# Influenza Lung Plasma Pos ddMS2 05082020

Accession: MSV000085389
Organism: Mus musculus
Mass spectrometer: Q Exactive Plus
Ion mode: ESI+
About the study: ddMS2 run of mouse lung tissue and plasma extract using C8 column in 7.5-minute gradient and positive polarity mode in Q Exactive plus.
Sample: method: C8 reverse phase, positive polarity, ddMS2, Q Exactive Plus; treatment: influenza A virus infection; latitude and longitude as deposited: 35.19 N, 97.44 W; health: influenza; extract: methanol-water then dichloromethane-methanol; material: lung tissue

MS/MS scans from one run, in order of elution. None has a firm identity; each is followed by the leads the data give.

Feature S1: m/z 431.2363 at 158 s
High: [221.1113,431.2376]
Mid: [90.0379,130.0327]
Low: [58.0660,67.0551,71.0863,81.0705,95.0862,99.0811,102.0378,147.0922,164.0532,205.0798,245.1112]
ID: Ranked ion formulas (unconfirmed): C24H35N2O3S+, score 0.84. The first would be C24H34N2O3S as [M+H]+. If C24H35N2O3S+: fragment formulas: 245.1112 C14H17N2S+, 221.1113 C12H17N2S+, 205.0798 C11H13N2S+, 164.0532 C9H10NS+, 147.0922 C9H11N2+, 130.0327 C5H8NOS+, 99.0811 C6H11O+, 95.0862 C7H11+, 90.0379 C3H8NS+, 71.0863 C5H11+.

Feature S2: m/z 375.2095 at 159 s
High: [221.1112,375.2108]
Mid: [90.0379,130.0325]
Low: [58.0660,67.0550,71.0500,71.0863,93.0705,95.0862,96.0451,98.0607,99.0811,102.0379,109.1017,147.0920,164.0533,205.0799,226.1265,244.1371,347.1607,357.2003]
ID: Ranked ion formulas (unconfirmed): C21H31N2O2S+, score 0.71. The first would be C21H30N2O2S as [M+H]+. If C21H31N2O2S+: fragments: 221.1112 C12H17N2S+, 205.0799 C11H13N2S+, 147.0920 C9H11N2+, 130.0325 C5H8NOS+, 95.0862 C7H11+, 90.0379 C3H8NS+, 71.0863 C5H11+, 67.0550 C5H7+, 58.0660 C3H8N+.

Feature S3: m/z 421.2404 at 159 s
High: [177.0888,207.0995,283.1518 [C10H23N2O7+ (C6H10N4 lost)]]
Mid: [98.9850,155.0107,286.0981,403.2480]
Low: [57.0707,69.0454,71.0865,81.0708,86.0973,91.0551,95.0864,96.0565,107.0497,183.0427,184.0743,193.1209,253.1412,261.1039,269.1354,301.1635,304.1093,329.1935,359.2053,361.1636,377.2145]
ID: Tentatively COCOCN(COC)c1nc(N(COC)COC)nc(N(COC)COC)n1 (C16H32N6O7, [M+H]+).
Structure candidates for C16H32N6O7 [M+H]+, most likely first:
- 0.56 COCOCN(COC)c1nc(N(COC)COC)nc(N(COC)COC)n1
- 0.44 something else

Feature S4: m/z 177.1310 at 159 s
High: [57.0708 [C4H9+ (C5H12OS lost)],71.0864 [C5H11+ (C4H10OS lost)],177.1309 [C9H21OS+ (precursor)]]
Mid: [142.0783]
Low: [65.0065 [CH5OS+ (C8H16 lost)],91.0552,117.0705,131.0860,141.0705,159.0806,161.0967]
ID: Ion C9H21OS+, likely [M+H]+ of C9H20OS; structure open.

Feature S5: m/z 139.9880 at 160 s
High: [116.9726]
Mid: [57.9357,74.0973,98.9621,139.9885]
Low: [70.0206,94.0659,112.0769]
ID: Likely inorganic or metal-containing ion.

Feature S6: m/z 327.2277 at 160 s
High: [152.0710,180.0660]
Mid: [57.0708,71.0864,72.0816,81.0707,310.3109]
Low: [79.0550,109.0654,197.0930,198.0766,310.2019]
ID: Ion C17H31N2O4+, likely [M+NH4]+ of C17H27NO4; structure open. Some main peaks are unassigned, so the spectrum may be mixed.

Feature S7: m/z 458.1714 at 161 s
High: [214.0982 [C12H12N3O+],308.1400 [C18H18N3O2+ (C8H6O3 lost)]]
Mid: [91.0549 [C7H7+],97.0404 [C4H5N2O+],130.0657 [C9H8N+],169.0765 [C11H9N2+]]
Low: [69.0456,107.0498 [C7H7O+],118.0658 [C8H8N+],119.0496,134.0605,144.0809,145.0767,186.1033 [C11H12N3+],248.1072,291.1129,458.1689 [C26H24N3O5+ (precursor)]]
ID: Ion formula probably C26H24N3O5+.

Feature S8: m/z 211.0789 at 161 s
High: [57.0708 [C4H9+ (C7H6O2S lost)],211.0792 [C11H15O2S+ (precursor)]]
Mid: [55.0551 [C4H7+ (C7H8O2S lost)],67.0551 [C5H7+ (C6H8O2S lost)],81.0707 [C6H9+ (C5H6O2S lost)],95.0862 [C7H11+ (C4H4O2S lost)],109.1018 [C8H13+ (C3H2O2S lost)],127.0217 [C6H7OS+ (C5H8O lost)],155.0165 [C7H7O2S+ (C4H8 lost)]]
Low: [69.0707 [C5H9+ (C6H6O2S lost)],79.0550,83.0863 [C6H11+ (C5H4O2S lost)],91.0549 [C7H7+ (C4H8O2S lost)],93.0706 [C7H9+ (C4H6O2S lost)],95.0498 [C6H7O+ (C5H8OS lost)],97.1019,105.0705 [C8H9+ (C3H6O2S lost)],107.0862 [C8H11+ (C3H4O2S lost)],119.0861 [C9H11+ (C2H4O2S lost)],121.0653,121.1018 [C9H13+ (C2H2O2S lost)],123.1174 [C9H15+ (C2O2S lost)],133.1016 [C10H13+ (CH2O2S lost)],137.0965,151.1122 [C10H15O+ (COS lost)],175.1487,179.1069 [C11H15O2+ (S lost)],193.1596]
ID: Ion formula probably C11H15O2S+.

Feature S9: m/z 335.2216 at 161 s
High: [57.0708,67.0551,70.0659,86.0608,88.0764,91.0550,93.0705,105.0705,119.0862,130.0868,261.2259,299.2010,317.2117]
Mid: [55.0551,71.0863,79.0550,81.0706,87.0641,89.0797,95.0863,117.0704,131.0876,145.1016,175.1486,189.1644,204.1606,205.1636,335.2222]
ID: Neutral losses: C6H10O4 to 189.1644. Small ions: 145.1016 C11H13+, 119.0862 C9H11+, 117.0704 C9H9+, 105.0705 C8H9+, 95.0863 C7H11+, 93.0705 C7H9+, 91.0550 C7H7+, 88.0764 C4H10NO+, 86.0608 C4H8NO+, 81.0706 C6H9+, 79.0550 C6H7+, 71.0863 C5H11+, 70.0659 C4H8N+, 67.0551 C5H7+, 57.0708 C4H9+, 55.0551 C4H7+. Often a marker: 91.0550 (benzyl or tropylium), 70.0659 (proline immonium); isomers are possible.

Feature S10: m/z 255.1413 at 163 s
High: [139.0218 [C7H7OS+ (C7H16O lost)],195.0846 [C11H15OS+ (C3H8O lost)],255.1416 [C14H23O2S+ (precursor)]]
Mid: [57.0708 [C4H9+ (C10H14O2S lost)],69.0707 [C5H9+ (C9H14O2S lost)],153.0375 [C8H9OS+ (C6H14O lost)],213.0951 [C11H17O2S+ (C3H6 lost)],237.1491]
Low: [55.0552 [C4H7+],67.0551 [C5H7+ (C9H16O2S lost)],71.0865 [C5H11+ (C9H12O2S lost)],81.0707 [C6H9+ (C8H14O2S lost)],83.0863 [C6H11+ (C8H12O2S lost)],93.0706 [C7H9+ (C7H14O2S lost)],95.0863 [C7H11+ (C7H12O2S lost)],107.0862 [C8H11+ (C6H12O2S lost)],109.1019 [C8H13+ (C6H10O2S lost)],111.0270 [C6H7S+ (C8H16O2 lost)],121.1019 [C9H13+ (C5H10O2S lost)],133.1017 [C10H13+ (C4H10O2S lost)],135.0811 [C9H11O+ (C5H12OS lost)],149.0966 [C10H13O+ (C4H10OS lost)],161.0966 [C11H13O+ (C3H10OS lost)],162.1045 [C11H14O+•],181.0685 [C10H13OS+ (C4H10O lost)],195.1385 [C12H19O2+ (C2H4S lost)],197.0637 [C10H13O2S+ (C4H10 lost)],212.0873]
ID: Ion formula probably C14H23O2S+.

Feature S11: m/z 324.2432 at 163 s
High: [324.2437 [C21H30N3+ (precursor)]]
Mid: [175.1234 [C11H15N2+ (C10H15N lost)],280.1811 [C18H22N3+ (C3H8 lost)]]
Low: [106.0656,121.0891,122.0969 [C8H12N+],131.0607 [C8H7N2+ (C13H23N lost)],148.1123,150.1281 [C10H16N+ (C11H14N2 lost)],294.1966]
ID: [M+H]+ of C21H29N3, probably 4-[4-(diethylamino)benzenecarboximidoyl]-N,N-diethylaniline, CCN(CC)c1ccc(C(=N)c2ccc(N(CC)CC)cc2)cc1. Class: Benzene and substituted derivatives.
Structure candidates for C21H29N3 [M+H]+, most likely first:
- 0.72 4-[4-(diethylamino)benzenecarboximidoyl]-N,N-diethylaniline, CCN(CC)c1ccc(C(=N)c2ccc(N(CC)CC)cc2)cc1
- 0.03 4-[[4-(diethylamino)phenyl]iminomethyl]-N,N-diethylaniline, CCN(CC)c1ccc(C=Nc2ccc(N(CC)CC)cc2)cc1
- 0.25 something else

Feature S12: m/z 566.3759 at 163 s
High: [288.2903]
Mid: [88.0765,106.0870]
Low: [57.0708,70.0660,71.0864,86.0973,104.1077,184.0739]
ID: Small ions: 106.0870 C4H12NO2+, 88.0765 C4H10NO+, 70.0660 C4H8N+, 57.0708 C4H9+.

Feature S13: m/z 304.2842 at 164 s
High: [304.2852 [C17H38NO3+ (precursor)]]
Mid: [56.0504 [C3H6N+],57.0708 [C4H9+],58.0661 [C3H8N+],71.0864 [C5H11+],74.0609 [C3H8NO+],88.0765 [C4H10NO+],122.0818 [C4H12NO3+ (C13H26 lost)]]
Low: [60.0454 [C2H6NO+],68.0503 [C4H6N+],85.1019 [C6H13+],86.0608 [C4H8NO+],104.0713,113.0602,118.0868 [C5H12NO2+ (C12H26O lost)],256.2637 [C16H34NO+ (CH4O2 lost)]]
ID: Ion C17H38NO3+, likely [M+H]+ of C17H37NO3; structure open. Class: Organonitrogen compounds.
Structure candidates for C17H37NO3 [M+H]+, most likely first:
- 0.49 N,N-bis(2-hydroxyethyl)tridecan-1-amine oxide, CCCCCCCCCCCCC[N+]([O-])(CCO)CCO
- 0.51 something else

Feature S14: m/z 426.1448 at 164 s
High: [121.0290 [C7H5O2+],278.1295 [C17H16N3O+ (C8H4O3 lost)]]
Mid: [426.1460 [C25H20N3O4+ (precursor)]]
Low: [65.0394,111.0446,200.0827 [C11H10N3O+]]
ID: Ion C25H20N3O4+, likely [M+H]+ of C25H19N3O4; structure open.
Structure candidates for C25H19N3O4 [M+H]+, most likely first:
- 0.20 O=C(Nc1ncc(-c2ccc(O)cc2)nc1Cc1ccccc1)C(=O)c1ccc(O)cc1 (in silico)
- 0.80 something else

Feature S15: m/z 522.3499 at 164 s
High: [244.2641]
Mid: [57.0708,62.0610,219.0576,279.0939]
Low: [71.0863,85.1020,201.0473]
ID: Small ions: 71.0863 C5H11+, 62.0610 C2H8NO+, 57.0708 C4H9+. Ranked ion formulas (unconfirmed): C33H49NO2P+, score 0.14.

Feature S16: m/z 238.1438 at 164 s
High: [178.1232 [C11H16NO+ (C2H4O2 lost)],238.1443 [C13H20NO3+ (precursor)]]
Mid: [109.0654 [C7H9O+ (C6H11NO2 lost)],136.1126 [C9H14N+ (C4H6O3 lost)]]
Low: [108.0814,109.1018,119.0860,125.0157,137.0965 [C9H13O+ (C4H7NO2 lost)],148.0761,150.1284]
ID: Ion C13H20NO3+, likely [M+H]+ of C13H19NO3; structure open. Class: Azoles.

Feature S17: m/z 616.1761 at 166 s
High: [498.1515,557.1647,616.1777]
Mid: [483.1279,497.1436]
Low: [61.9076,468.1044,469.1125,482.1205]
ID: Ranked ion formulas (unconfirmed): C40H26NO6+, score 0.08.

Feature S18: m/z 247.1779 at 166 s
High: [91.0550 [C7H7+ (C6H17N2NaO lost)],117.0705 [C9H9+ (C4H15N2NaO lost)],247.1790 [C13H24N2NaO+ (precursor)]]
Mid: [124.0875,219.1171,229.1017]
Low: [55.0552 [C4H7+ (C9H17N2NaO lost)],57.0709 [C4H9+ (C9H15N2NaO lost)],59.0500 [C3H7O+ (C10H17N2Na lost)],67.0553 [C5H7+ (C8H17N2NaO lost)],69.0709,79.0553 [C6H7+ (C7H17N2NaO lost)],81.0706 [C6H9+ (C7H15N2NaO lost)],93.0707 [C7H9+ (C6H15N2NaO lost)],105.0345 [C7H5O+ (C6H19N2Na lost)],115.0549 [C9H7+ (C4H17N2NaO lost)],121.0293,121.0649,121.1018,131.0496,131.0861 [C10H11+ (C3H13N2NaO lost)],141.0703,145.1016 [C11H13+ (C2H11N2NaO lost)],159.8942,178.0782,191.0867,204.0948,228.0942]
ID: [M+Na]+ of C13H24N2O, probably Dicyclohexylurea, O=C(NC1CCCCC1)NC1CCCCC1. Class: Organic carbonic acids and derivatives. Another ion of the same compound would help confirm this.

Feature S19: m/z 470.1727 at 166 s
High: [107.0499 [C7H7O+],186.0669 [C10H8N3O+],310.1194 [C17H16N3O3+ (C10H8O2 lost)],320.1037 [C18H14N3O3+ (C9H10O2 lost)]]
Mid: [91.0550 [C7H7+],134.0605 [C8H8NO+],184.0741 [C9H12O4+•],292.1089 [C17H14N3O2+ (C10H10O3 lost)],426.1820 [C26H24N3O3+ (CO2 lost)]]
Low: [67.0551,79.0551,86.0971,106.0658,130.0328,137.0602,158.0722,176.0586,185.0768,221.1116,222.1147,275.0810,276.1144,291.1139,304.1089 [C18H14N3O2+ (C9H10O3 lost)],318.1245,319.1347,364.1304]
ID: Ion formula probably C27H24N3O5+. This scan alone may not settle the call.
Structure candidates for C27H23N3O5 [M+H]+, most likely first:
- 0.12 COC(c1ccc(O)cc1)C1(O)N=C2C(Cc3ccccc3)=NC(c3ccc(O)cc3)=CN2C1=O (in silico)
- 0.03 COOC1(Cc2ccc(O)cc2)N=C2C(Cc3ccccc3)=NC(c3ccc(O)cc3)=CN2C1=O
- 0.85 something else
